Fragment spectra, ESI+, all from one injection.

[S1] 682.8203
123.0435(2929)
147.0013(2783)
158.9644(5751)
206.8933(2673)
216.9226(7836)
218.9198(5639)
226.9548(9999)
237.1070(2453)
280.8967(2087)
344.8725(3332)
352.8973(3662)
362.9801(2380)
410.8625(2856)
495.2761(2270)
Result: Reads as inorganic or metal-containing ion. It comes off at 12.9 min.

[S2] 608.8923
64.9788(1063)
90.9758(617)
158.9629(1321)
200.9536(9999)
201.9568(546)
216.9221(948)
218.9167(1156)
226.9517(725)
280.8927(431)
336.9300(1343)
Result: Reads as inorganic or metal-containing ion. It comes off at 13.1 min.

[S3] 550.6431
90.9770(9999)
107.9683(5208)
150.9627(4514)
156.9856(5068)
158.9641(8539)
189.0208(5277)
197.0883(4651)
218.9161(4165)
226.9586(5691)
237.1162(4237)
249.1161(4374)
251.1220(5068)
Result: Reads as inorganic or metal-containing ion. This scan alone may not settle the call. It comes off at 12.2 min.

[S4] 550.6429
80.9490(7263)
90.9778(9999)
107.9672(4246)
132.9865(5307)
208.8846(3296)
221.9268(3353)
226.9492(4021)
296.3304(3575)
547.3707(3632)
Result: Reads as inorganic or metal-containing ion. It comes off at 12.7 min.

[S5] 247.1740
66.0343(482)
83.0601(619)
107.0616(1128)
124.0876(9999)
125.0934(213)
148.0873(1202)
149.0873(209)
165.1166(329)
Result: Best ion formula, uncertain: C16H23O2+. It comes off at 11.7 min.

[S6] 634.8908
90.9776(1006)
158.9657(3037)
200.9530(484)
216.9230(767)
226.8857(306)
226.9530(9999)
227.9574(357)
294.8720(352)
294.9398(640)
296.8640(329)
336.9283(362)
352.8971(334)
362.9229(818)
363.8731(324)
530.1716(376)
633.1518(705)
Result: Reads as inorganic or metal-containing ion. It comes off at 13.1 min.

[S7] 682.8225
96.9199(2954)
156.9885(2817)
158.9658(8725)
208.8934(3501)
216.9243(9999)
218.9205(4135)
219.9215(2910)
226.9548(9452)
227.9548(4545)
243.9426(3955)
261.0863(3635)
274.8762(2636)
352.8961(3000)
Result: Reads as inorganic or metal-containing ion. This scan alone may not settle the call. It comes off at 12.6 min.

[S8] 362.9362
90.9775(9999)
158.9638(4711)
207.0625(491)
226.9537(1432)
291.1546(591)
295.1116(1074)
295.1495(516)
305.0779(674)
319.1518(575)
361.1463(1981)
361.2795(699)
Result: Reads as inorganic or metal-containing ion. It comes off at 12.7 min.

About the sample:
Species: Homo sapiens
Instrument: maXis
Preparation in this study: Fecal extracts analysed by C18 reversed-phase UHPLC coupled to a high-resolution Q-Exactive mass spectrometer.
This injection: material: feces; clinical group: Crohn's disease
Data set: IBD Severity Part 2 Human Samples
